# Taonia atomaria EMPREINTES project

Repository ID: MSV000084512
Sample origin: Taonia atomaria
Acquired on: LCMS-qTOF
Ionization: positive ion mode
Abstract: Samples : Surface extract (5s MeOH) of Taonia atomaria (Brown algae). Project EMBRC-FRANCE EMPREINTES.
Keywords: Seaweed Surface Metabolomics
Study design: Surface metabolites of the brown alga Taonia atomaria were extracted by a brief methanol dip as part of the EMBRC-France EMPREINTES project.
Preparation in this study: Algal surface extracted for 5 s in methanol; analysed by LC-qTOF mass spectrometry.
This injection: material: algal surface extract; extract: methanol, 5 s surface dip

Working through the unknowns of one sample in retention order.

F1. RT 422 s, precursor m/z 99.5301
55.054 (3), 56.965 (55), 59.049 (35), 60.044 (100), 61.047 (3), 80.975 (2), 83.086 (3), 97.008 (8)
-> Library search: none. Formula: undetermined.

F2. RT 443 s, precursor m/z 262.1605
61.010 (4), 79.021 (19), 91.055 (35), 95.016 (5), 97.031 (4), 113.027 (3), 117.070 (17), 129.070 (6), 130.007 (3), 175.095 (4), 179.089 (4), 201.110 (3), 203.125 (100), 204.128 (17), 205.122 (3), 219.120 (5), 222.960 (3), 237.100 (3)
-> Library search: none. Formula: undetermined. Fragments with one fitting formula: 129.070 C10H9+, 117.070 C9H9+, 91.055 C7H7+.

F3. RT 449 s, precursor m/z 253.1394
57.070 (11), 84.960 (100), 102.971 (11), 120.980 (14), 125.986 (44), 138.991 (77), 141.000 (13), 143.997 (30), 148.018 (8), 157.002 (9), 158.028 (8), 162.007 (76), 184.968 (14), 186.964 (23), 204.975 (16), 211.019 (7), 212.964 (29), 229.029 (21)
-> Ion formula probably C12H22NaO4+. The call may need more than this one scan. Much of the strong signal is not assigned to this ion.

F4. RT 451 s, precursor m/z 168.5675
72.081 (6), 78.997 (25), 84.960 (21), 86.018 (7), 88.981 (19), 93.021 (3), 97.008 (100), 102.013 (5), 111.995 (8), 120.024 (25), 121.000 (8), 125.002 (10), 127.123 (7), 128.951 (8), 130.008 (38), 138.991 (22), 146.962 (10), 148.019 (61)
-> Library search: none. Formula: undetermined.

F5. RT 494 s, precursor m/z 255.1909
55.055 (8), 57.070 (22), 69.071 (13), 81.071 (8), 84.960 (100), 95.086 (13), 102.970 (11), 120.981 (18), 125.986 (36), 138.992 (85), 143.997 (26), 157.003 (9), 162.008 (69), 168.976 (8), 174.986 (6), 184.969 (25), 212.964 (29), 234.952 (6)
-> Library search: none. Formula: undetermined. Fragments with one fitting formula: 95.086 C7H11+, 81.071 C6H9+, 69.071 C5H9+, 57.070 C4H9+, 55.055 C4H7+.

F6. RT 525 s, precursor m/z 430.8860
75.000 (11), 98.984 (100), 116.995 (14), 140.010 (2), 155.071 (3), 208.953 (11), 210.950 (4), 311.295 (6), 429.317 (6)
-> Likely inorganic or metal-containing ion. (p = 0.80)

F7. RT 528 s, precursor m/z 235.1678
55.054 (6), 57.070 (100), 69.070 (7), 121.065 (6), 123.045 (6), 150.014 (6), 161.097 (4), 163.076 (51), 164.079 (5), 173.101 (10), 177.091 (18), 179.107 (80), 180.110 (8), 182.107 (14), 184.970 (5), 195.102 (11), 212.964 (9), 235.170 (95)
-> Ion C15H23O2+, likely [M+H]+ of C15H22O2; structure open. This scan alone may not settle the call. (p = 0.85).
Peak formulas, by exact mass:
  m/z 55.054 C4H7+ (C11H16O2 lost)
  m/z 57.070 C4H9+ (C11H14O2 lost)
  m/z 69.070 C5H9+ (C10H14O2 lost)
  m/z 121.065 C8H9O+ (C7H14O lost)
  m/z 123.045 C7H7O2+ (C8H16 lost)
  m/z 161.097 C11H13O+ (C4H10O lost)
  m/z 163.076 C10H11O2+ (C5H12 lost)
  m/z 177.091 C11H13O2+ (C4H10 lost)
  m/z 179.107 C11H15O2+ (C4H8 lost)
  m/z 235.170 C15H23O2+ (precursor)
Possible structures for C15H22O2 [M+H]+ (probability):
  Petasol, C=C(C)C1CC2(C)C(=CC1=O)CCC(O)C2C 0.39
  3,5-Ditert-butyl-4-hydroxybenzaldehyde, CC(C)(C)c1cc(C=O)cc(C(C)(C)C)c1O 0.21
  3,5-Di-tert-butylsalicylaldehyde, CC(C)(C)c1cc(C=O)c(O)c(C(C)(C)C)c1 0.07
  other 0.33

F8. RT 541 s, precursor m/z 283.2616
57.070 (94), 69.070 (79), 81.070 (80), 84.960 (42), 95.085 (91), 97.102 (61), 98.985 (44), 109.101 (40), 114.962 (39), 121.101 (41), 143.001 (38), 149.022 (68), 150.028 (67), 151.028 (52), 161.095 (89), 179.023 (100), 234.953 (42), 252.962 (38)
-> Ion formula probably C18H35O2+. Much of the strong signal is not assigned to this ion.

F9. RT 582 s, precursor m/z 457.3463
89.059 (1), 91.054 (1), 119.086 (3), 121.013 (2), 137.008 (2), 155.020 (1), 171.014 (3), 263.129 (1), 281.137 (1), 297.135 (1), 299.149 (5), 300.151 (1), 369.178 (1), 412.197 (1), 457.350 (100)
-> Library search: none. Formula: undetermined. Fragments with one fitting formula: 119.086 C9H11+, 91.054 C7H7+, 89.059 C4H9O2+.

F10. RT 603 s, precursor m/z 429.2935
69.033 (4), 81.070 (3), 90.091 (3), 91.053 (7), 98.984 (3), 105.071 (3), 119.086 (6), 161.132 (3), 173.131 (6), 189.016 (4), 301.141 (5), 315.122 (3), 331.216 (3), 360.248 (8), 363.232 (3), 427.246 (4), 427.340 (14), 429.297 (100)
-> Ion C25H42NaO4+, likely [M+Na]+ of C25H42O4; structure open. Likely class: Prenol lipids. Another ion of the same compound would help confirm this. (p = 0.83).
Peak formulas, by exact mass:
  m/z 69.033 C4H5O+
  m/z 81.070 C6H9+
  m/z 91.053 C7H7+
  m/z 105.071 C8H9+
  m/z 119.086 C9H11+
  m/z 161.132 C12H17+
  m/z 189.016 C8H6NaO4+
  m/z 301.141 C16H22NaO4+ (C9H20 lost)
  m/z 429.297 C25H42NaO4+ (precursor)

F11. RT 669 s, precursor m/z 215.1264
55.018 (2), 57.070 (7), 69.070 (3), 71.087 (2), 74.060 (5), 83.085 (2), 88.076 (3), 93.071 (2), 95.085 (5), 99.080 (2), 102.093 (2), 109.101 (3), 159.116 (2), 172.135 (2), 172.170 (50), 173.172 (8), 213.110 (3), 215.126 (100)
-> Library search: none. Formula: undetermined. Fragments with one fitting formula: 69.070 C5H9+, 57.070 C4H9+.

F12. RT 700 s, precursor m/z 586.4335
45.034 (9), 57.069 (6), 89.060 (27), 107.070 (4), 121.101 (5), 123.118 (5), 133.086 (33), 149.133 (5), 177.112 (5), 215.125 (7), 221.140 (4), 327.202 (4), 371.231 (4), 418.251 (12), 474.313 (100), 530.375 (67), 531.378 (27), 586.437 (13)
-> Ion formula probably C38H56N3O2+. (p = 0.81).
Peak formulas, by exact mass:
  m/z 45.034 C2H5O+
  m/z 57.069 C4H9+
  m/z 121.101 C9H13+
  m/z 149.133 C11H17+
  m/z 418.251 C26H32N3O2+ (C12H24 lost)
  m/z 474.313 C30H40N3O2+ (C8H16 lost)
  m/z 530.375 C34H48N3O2+ (C4H8 lost)
  m/z 586.437 C38H56N3O2+ (precursor)

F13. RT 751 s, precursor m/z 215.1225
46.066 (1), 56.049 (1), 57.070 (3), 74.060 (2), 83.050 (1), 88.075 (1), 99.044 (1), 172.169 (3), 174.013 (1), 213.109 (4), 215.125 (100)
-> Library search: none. Formula: undetermined. Fragments with one fitting formula: 88.075 C4H10NO+, 83.050 C5H7O+, 74.060 C3H8NO+, 57.070 C4H9+, 56.049 C3H6N+, 46.066 C2H8N+.

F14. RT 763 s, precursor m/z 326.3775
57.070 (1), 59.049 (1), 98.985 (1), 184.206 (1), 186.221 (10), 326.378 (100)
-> Tentatively Didecyl-dimethylammonium, CCCCCCCCCC[N+](C)(C)CCCCCCCCCC or a related isomer (C22H48N, [M]+). Likely class: Organonitrogen compounds. (p = 0.68).
Peak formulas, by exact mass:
  m/z 57.070 C4H9+
  m/z 184.206 C12H26N+ (C10H22 lost)
  m/z 186.221 C12H28N+ (C10H20 lost)
  m/z 326.378 C22H48N+ (precursor)
Possible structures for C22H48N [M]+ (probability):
  Didecyl-dimethylammonium, CCCCCCCCCC[N+](C)(C)CCCCCCCCCC 0.68
  decyl-dimethyl-(8-methylnonyl)azanium, CCCCCCCCCC[N+](C)(C)CCCCCCCC(C)C 0.07
  other 0.25

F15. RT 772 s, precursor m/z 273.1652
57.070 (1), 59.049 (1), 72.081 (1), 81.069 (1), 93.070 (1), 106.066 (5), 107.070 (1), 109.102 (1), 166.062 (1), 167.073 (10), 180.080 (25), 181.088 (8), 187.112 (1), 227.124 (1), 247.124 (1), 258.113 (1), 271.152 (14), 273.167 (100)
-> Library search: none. Formula: undetermined. Fragments with one fitting formula: 72.081 C4H10N+, 57.070 C4H9+.

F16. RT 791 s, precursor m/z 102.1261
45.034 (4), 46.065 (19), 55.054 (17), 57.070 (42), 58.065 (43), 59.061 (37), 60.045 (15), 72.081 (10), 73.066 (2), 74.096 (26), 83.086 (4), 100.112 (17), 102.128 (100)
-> Ion C6H16N+, likely [M+H]+ of C6H15N; structure open. Likely class: Organonitrogen compounds. (p = 0.88).
Peak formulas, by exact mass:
  m/z 46.065 C2H8N+ (C4H8 lost)
  m/z 55.054 C4H7+ (C2H9N lost)
  m/z 57.070 C4H9+ (C2H7N lost)
  m/z 58.065 C3H8N+ (C3H8 lost)
  m/z 72.081 C4H10N+ (C2H6 lost)
  m/z 74.096 C4H12N+ (C2H4 lost)
  m/z 102.128 C6H16N+ (precursor)
Possible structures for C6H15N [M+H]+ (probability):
  Triethylamine, CCN(CC)CC 0.13
  hexylamine, CCCCCCN 0.12
  N,N-dimethylbutylamine, CCCCN(C)C 0.12
  methanidyl(pentan-2-yl)azanium, [CH2-][NH2+]C(C)CCC 0.08
  other 0.55

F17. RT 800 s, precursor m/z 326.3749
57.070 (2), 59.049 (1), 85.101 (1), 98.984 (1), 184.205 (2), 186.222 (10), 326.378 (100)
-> Tentatively Didecyl-dimethylammonium, CCCCCCCCCC[N+](C)(C)CCCCCCCCCC or a related isomer (C22H48N, [M]+). Likely class: Organonitrogen compounds. (p = 0.66).
Peak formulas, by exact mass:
  m/z 57.070 C4H9+
  m/z 85.101 C6H13+
  m/z 184.205 C12H26N+ (C10H22 lost)
  m/z 186.222 C12H28N+ (C10H20 lost)
  m/z 326.378 C22H48N+ (precursor)
Possible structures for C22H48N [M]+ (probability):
  Didecyl-dimethylammonium, CCCCCCCCCC[N+](C)(C)CCCCCCCCCC 0.66
  other 0.34

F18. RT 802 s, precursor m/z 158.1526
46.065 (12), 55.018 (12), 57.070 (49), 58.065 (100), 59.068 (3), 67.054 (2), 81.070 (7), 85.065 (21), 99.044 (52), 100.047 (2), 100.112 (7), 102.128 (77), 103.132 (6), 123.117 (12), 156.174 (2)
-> Ion formula probably C9H20NO+. This scan alone may not settle the call. (p = 0.64).
Peak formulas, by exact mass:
  m/z 46.065 C2H8N+ (C7H12O lost)
  m/z 55.018 C3H3O+ (C6H17N lost)
  m/z 57.070 C4H9+ (C5H11NO lost)
  m/z 58.065 C3H8N+ (C6H12O lost)
  m/z 81.070 C6H9+ (C3H11NO lost)
  m/z 85.065 C5H9O+ (C4H11N lost)
  m/z 100.112 C6H14N+ (C3H6O lost)
  m/z 102.128 C6H16N+ (C3H4O lost)
  m/z 123.117 C9H15+ (H2O + NH3 lost)
Possible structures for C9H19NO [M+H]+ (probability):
  2,2,6,6-Tetramethyl-4-piperidinol, CC1(C)CC(O)CC(C)(C)N1 0.34
  other 0.66

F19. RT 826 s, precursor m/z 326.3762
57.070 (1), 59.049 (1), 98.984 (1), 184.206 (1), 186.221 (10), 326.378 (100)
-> Tentatively Didecyl-dimethylammonium, CCCCCCCCCC[N+](C)(C)CCCCCCCCCC or a related isomer (C22H48N, [M]+). Likely class: Organonitrogen compounds. (p = 0.66).
Peak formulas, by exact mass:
  m/z 57.070 C4H9+
  m/z 184.206 C12H26N+ (C10H22 lost)
  m/z 186.221 C12H28N+ (C10H20 lost)
  m/z 326.378 C22H48N+ (precursor)
Possible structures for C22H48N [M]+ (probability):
  Didecyl-dimethylammonium, CCCCCCCCCC[N+](C)(C)CCCCCCCCCC 0.66
  decyl-dimethyl-(8-methylnonyl)azanium, CCCCCCCCCC[N+](C)(C)CCCCCCCC(C)C 0.07
  other 0.27

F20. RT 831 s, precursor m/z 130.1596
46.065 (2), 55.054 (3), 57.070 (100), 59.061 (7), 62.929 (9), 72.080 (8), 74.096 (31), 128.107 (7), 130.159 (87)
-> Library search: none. Formula: undetermined. Fragments with one fitting formula: 74.096 C4H12N+, 72.080 C4H10N+, 57.070 C4H9+.

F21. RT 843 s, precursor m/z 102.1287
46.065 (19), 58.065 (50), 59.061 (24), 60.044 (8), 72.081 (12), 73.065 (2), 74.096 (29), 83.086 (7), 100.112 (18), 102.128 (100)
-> Ion C6H16N+, likely [M+H]+ of C6H15N; structure open. Likely class: Organonitrogen compounds. (p = 0.90).
Peak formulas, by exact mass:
  m/z 46.065 C2H8N+ (C4H8 lost)
  m/z 58.065 C3H8N+ (C3H8 lost)
  m/z 72.081 C4H10N+ (C2H6 lost)
  m/z 74.096 C4H12N+ (C2H4 lost)
  m/z 102.128 C6H16N+ (precursor)
Possible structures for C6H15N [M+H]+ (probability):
  Triethylamine, CCN(CC)CC 0.26
  hexylamine, CCCCCCN 0.26
  other 0.48

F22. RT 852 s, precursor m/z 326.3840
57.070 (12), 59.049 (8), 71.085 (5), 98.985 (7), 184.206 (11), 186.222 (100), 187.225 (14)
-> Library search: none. Formula: undetermined. Fragments with one fitting formula: 59.049 C3H7O+, 57.070 C4H9+.

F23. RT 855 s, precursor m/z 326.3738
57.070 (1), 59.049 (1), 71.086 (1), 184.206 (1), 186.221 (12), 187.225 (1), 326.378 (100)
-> [M]+ of C22H48N; probably Didecyl-dimethylammonium, CCCCCCCCCC[N+](C)(C)CCCCCCCCCC or a near isomer. Likely class: Organonitrogen compounds. (p = 0.74).
Peak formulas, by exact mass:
  m/z 57.070 C4H9+
  m/z 71.086 C5H11+
  m/z 184.206 C12H26N+ (C10H22 lost)
  m/z 186.221 C12H28N+ (C10H20 lost)
  m/z 326.378 C22H48N+ (precursor)
Possible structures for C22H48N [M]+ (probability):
  Didecyl-dimethylammonium, CCCCCCCCCC[N+](C)(C)CCCCCCCCCC 0.74
  other 0.26

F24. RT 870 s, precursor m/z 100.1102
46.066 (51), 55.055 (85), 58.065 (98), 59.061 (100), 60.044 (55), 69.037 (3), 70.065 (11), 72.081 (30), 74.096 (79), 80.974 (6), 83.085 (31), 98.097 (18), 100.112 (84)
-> Ion C6H14N+, likely [M+H]+ of C6H13N; structure open. (p = 0.88).
Peak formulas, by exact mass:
  m/z 46.066 C2H8N+ (C4H6 lost)
  m/z 55.055 C4H7+ (C2H7N lost)
  m/z 58.065 C3H8N+ (C3H6 lost)
  m/z 70.065 C4H8N+ (C2H6 lost)
  m/z 72.081 C4H10N+ (C2H4 lost)
  m/z 74.096 C4H12N+ (C2H2 lost)
  m/z 83.085 C6H11+ (NH3 lost)
  m/z 100.112 C6H14N+ (precursor)
Possible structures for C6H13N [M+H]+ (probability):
  Cyclohexylamine, NC1CCCCC1 0.13
  2,2,3-trimethylcyclopropan-1-amine, CC1C(N)C1(C)C 0.07
  Hexamethyleneimine, C1CCCNCC1 0.06
  2,4-dimethylcyclobutan-1-amine, CC1CC(C)C1N 0.06
  (1,2-dimethylcyclopropyl)methanamine, CC1CC1(C)CN 0.05
  other 0.63

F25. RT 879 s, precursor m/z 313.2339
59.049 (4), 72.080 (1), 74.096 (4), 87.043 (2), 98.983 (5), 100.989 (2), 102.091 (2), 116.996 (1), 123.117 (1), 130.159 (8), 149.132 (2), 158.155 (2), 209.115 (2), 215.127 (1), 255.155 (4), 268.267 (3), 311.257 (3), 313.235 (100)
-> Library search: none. Formula: undetermined. Fragments with one fitting formula: 158.155 C9H20NO+, 130.159 C8H20N+, 87.043 C4H7O2+, 74.096 C4H12N+, 72.080 C4H10N+, 59.049 C3H7O+.
